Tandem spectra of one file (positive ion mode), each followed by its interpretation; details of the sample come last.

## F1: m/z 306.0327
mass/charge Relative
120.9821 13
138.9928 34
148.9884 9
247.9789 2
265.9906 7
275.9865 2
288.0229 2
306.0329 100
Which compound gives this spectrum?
Tentative formulas, best first: C8H14NNaO8P+ 0.15. Observed at 16 s.

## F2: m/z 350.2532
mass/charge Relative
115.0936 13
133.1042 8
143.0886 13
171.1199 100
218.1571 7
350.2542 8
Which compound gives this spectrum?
Tentative formulas, best first: C21H36NOS+ 0.31. Observed at 731 s.

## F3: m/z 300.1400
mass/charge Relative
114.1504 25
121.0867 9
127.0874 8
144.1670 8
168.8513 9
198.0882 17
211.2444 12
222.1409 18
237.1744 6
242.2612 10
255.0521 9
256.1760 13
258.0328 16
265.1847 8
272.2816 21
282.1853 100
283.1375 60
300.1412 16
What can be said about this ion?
Small ions: 127.0874 C6H11N2O+, 121.0867 C5H13O3+. Observed at 1421 s.

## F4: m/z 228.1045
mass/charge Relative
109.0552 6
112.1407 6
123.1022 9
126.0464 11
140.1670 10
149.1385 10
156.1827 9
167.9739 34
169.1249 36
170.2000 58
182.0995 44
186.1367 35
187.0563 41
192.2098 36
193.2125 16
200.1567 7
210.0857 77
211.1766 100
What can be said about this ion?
Mass differences fit CH2O2 to 182.0995. Observed at 1634 s.

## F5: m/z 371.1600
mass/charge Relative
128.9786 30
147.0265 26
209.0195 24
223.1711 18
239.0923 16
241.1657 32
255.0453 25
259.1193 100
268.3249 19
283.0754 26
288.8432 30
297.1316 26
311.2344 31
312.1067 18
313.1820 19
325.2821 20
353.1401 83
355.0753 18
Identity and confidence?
Ion formula probably C20H23N2O5+. Some main peaks are unassigned, so the spectrum may be mixed. Observed at 2022 s.

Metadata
Instrument: LTQ Velos ETD
Study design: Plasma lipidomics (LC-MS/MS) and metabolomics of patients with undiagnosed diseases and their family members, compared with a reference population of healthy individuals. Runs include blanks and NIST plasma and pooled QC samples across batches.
Method: LC-MS/MS lipidomics, positive mode
Run type: blank
Data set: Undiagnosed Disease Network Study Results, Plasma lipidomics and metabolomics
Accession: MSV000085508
